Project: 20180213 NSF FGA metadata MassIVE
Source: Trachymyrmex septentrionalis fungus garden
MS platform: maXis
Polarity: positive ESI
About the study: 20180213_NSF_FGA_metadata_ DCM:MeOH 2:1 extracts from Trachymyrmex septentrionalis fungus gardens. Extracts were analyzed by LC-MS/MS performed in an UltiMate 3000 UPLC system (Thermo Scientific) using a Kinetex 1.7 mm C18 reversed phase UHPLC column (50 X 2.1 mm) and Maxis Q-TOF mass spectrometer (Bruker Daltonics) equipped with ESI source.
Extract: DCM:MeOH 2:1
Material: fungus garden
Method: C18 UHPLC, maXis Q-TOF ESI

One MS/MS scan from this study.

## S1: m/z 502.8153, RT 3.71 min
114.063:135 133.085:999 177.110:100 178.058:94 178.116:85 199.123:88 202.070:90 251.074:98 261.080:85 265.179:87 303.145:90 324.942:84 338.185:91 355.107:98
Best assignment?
No confident formula. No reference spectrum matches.
